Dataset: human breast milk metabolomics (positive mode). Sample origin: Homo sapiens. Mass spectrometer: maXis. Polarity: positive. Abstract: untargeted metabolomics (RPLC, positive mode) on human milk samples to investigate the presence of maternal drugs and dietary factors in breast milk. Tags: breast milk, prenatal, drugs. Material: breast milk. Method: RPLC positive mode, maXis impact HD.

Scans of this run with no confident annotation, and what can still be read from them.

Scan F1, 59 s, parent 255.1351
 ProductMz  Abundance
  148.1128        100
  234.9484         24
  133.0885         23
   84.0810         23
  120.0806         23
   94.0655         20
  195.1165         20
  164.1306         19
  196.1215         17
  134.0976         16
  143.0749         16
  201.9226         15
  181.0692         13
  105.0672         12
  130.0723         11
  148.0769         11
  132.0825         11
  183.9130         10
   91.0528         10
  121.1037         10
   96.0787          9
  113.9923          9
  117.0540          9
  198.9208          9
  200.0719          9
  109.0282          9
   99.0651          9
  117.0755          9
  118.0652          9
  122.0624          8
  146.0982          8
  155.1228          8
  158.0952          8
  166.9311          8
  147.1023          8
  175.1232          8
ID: Low-mass fragments fit 148.1128 C10H14N+, 117.0540 C5H9O3+, 99.0651 C3H7N4+, 94.0655 C6H8N+, 84.0810 C5H10N+. Possible markers: 84.0810 (lysine or pipecolate immonium). Tentative formulas, best first: C12H19N2O4+ 0.20. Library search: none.

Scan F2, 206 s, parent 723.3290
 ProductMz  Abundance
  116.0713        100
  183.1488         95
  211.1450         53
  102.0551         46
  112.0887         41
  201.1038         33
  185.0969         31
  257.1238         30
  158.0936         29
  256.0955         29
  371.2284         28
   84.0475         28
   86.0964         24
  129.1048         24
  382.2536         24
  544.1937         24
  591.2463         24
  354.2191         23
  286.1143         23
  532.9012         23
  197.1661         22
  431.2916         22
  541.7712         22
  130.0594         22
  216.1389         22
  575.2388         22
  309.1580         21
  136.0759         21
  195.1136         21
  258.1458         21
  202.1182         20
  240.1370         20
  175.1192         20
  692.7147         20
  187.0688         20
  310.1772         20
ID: Low-mass fragments fit 116.0713 C5H10NO2+, 102.0551 C4H8NO2+, 86.0964 C5H12N+. Possible markers: 86.0964 (leucine or isoleucine immonium). No formula scored well. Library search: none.

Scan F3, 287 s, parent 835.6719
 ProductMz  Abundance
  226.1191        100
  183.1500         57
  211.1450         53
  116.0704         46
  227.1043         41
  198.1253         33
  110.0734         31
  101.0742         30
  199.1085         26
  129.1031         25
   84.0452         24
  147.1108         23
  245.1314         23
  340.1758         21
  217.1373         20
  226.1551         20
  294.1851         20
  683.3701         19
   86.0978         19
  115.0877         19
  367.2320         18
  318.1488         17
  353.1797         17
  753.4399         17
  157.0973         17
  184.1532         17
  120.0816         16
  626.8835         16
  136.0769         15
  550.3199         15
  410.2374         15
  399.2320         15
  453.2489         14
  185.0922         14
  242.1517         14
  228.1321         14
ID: Low-mass fragments fit 120.0816 C8H10N+, 116.0704 C5H10NO2+, 115.0877 C5H11N2O+, 86.0978 C5H12N+, 84.0452 C4H6NO+. Possible markers: 120.0816 (phenylalanine immonium), 86.0978 (leucine or isoleucine immonium), 84.0452 (glutamate or glutamine fragment). No formula scored well. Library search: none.

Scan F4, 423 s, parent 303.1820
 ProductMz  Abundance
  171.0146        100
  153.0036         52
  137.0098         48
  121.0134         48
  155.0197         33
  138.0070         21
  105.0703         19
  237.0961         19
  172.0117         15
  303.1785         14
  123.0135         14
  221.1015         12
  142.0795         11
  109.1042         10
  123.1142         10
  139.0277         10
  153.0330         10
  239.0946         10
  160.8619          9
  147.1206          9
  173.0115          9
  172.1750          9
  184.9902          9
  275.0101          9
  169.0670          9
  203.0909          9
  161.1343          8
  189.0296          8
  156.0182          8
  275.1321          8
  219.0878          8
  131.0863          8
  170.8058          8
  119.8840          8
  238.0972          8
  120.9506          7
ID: Low-mass fragments fit 131.0863 C10H11+, 105.0703 C8H9+. No formula scored well. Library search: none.

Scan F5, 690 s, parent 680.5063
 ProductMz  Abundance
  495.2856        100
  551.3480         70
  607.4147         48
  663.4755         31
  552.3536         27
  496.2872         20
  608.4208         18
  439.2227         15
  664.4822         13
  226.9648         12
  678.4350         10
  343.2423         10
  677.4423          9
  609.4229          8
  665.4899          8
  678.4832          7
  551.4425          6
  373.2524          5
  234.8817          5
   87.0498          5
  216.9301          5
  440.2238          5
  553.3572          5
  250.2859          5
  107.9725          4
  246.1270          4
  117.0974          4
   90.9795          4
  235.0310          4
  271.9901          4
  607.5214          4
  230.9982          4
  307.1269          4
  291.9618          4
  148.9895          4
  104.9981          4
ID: Losses from the precursor: NH3 to 663.4755. Tentative formulas, best first: C46H66NO3+ 0.15; C39H70NO8+ 0.09. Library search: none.
